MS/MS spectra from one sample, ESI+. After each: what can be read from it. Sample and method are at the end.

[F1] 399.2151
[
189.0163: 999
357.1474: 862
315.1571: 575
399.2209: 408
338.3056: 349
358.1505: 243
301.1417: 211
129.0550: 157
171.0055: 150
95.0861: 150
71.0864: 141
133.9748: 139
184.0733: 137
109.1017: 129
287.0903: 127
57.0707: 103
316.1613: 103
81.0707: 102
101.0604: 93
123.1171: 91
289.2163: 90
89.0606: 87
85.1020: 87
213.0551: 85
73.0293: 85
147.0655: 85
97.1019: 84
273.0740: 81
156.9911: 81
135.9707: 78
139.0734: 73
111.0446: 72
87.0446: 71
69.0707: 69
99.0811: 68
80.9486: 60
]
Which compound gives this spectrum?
By mass alone: 129.0550 C6H9O3+, 123.1171 C9H15+, 111.0446 C6H7O2+, 109.1017 C8H13+, 101.0604 C5H9O2+, 99.0811 C6H11O+, 97.1019 C7H13+, 95.0861 C7H11+, 89.0606 C4H9O2+, 87.0446 C4H7O2+, 85.1020 C6H13+, 81.0707 C6H9+, 73.0293 C3H5O2+, 71.0864 C5H11+, 69.0707 C5H9+, 57.0707 C4H9+. Retention time: 5.1 min.

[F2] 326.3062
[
98.9848: 999
296.2955: 980 C19H38NO+ (loss of CH2O)
326.3076: 486 precursor
57.0709: 465 C4H9+
261.8954: 308
95.0862: 243 C7H11+
141.1280: 240 C9H17O+
97.1018: 185 C7H13+
83.0863: 176 C6H11+
123.1174: 173 C9H15+
89.0605: 172
109.1017: 171 C8H13+
310.3114: 166
81.0707: 157 C6H9+
284.9114: 142
71.0864: 141 C5H11+
233.9009: 136
111.1174: 123 C8H15+
174.9923: 113
121.1016: 109 C9H13+
69.0707: 106 C5H9+
135.1175: 91 C10H15+
137.1328: 85 C10H17+
140.0110: 84
133.0862: 83
107.0862: 80 C8H11+
68.9318: 72
256.9162: 70
133.1016: 67 C10H13+
279.9062: 67
184.8893: 64
278.8519: 63
147.1173: 63 C11H15+
200.2016: 62 C12H26NO+
149.1328: 58 C11H17+
85.1019: 57 C6H13+
]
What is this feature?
Composition C20H40NO2+; not identified further. Estimated probability 0.93. Retention time: 5.1 min.

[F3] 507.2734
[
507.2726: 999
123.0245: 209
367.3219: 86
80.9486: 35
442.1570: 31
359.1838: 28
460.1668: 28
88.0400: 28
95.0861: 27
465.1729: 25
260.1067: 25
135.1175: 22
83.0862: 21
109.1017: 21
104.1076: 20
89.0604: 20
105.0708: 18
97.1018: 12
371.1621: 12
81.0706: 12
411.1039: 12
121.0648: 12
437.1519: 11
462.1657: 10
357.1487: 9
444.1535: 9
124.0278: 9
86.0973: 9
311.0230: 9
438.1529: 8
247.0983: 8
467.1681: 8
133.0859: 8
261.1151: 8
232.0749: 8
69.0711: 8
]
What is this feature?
By mass alone: 135.1175 C10H15+, 109.1017 C8H13+, 105.0708 C8H9+, 104.1076 C5H14NO+, 97.1018 C7H13+, 95.0861 C7H11+, 89.0604 C4H9O2+, 88.0400 C3H6NO2+, 83.0862 C6H11+, 81.0706 C6H9+. Retention time: 5.1 min.

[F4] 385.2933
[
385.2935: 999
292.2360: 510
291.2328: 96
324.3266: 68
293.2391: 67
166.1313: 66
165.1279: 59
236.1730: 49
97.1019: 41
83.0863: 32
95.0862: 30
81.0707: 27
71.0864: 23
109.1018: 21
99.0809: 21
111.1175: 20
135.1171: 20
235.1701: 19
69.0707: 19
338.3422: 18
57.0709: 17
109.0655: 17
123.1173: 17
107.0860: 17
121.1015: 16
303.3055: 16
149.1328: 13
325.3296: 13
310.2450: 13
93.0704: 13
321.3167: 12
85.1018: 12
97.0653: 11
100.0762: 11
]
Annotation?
Composition C20H42NaO5+; not identified further. This ion alone may not settle the call. Retention time: 5.2 min.

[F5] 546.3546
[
104.1076: 999 C5H14NO+
487.2807: 602 C23H45NaO7P+ (loss of C3H9N)
146.9821: 293 C2H5NaO4P+
86.0972: 163 C5H12N+
341.3058: 122 C21H41O3+
488.2840: 113
105.1108: 31
443.2529: 23
342.3073: 23
]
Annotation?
Likely formula C26H54NO7P ([M+Na]+, ion C26H54NNaO7P+). Estimated probability 0.97. Retention time: 5.2 min.

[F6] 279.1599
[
149.0238: 999 C8H5O3+
95.0863: 177 C7H11+
263.2377: 168
109.1018: 165 C8H13+
245.2271: 164
81.0707: 119 C6H9+
83.0864: 113 C6H11+
57.0709: 110 C4H9+
97.1019: 104 C7H13+
123.1174: 87 C9H15+
150.0273: 78
121.1018: 70 C9H13+
135.1172: 67 C10H15+
133.1016: 67 C10H13+
69.0708: 64 C5H9+
137.1328: 62 C10H17+
147.1174: 61 C11H15+
161.1332: 61 C12H17+
149.1330: 57 C11H17+
114.0919: 49
128.1074: 49
67.0551: 47 C5H7+
151.1488: 43 C11H19+
175.1486: 42 C13H19+
100.0764: 38
165.1646: 37
163.1485: 36
119.0859: 35
179.1801: 32
111.1175: 32
93.0706: 32
107.0861: 29
97.0655: 28
189.1644: 27
71.0865: 27
125.0965: 26
]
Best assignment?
Likely formula C16H22O4 ([M+H]+, ion C16H23O4+). Estimated probability 1.00. Retention time: 5.2 min.
Chance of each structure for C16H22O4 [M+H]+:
Dibutyl phthalate, CCCCOC(=O)c1ccccc1C(=O)OCCCC, p=20%
Diisobutyl phthalate, CC(C)COC(=O)c1ccccc1C(=O)OCC(C)C, p=6%
other, p=74%

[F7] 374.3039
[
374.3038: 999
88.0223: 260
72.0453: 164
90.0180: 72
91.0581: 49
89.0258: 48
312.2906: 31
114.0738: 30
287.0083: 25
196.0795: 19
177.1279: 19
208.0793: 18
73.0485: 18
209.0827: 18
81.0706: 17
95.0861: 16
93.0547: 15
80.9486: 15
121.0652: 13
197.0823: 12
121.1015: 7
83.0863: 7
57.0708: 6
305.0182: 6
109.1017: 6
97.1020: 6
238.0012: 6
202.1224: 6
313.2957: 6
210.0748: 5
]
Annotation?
Composition C22H41NNaO2+; not identified further. This ion alone may not settle the call. Retention time: 5.2 min.

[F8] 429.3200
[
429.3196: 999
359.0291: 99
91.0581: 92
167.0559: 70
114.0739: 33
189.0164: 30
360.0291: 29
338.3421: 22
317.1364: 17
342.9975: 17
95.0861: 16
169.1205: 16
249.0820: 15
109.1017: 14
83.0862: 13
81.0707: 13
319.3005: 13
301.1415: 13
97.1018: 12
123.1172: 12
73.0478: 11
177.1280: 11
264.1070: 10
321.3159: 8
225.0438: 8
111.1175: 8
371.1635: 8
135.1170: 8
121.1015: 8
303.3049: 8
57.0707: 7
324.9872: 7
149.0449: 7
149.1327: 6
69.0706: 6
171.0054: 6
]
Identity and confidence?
Best ion formula, uncertain: C22H46NaO6+. This ion alone may not settle the call. Retention time: 5.3 min.

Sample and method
Source: Mus musculus
Instrument: Q Exactive Plus
Run details: treatment: acetamiprid; strain: Neuro-2a; material: cells
Study: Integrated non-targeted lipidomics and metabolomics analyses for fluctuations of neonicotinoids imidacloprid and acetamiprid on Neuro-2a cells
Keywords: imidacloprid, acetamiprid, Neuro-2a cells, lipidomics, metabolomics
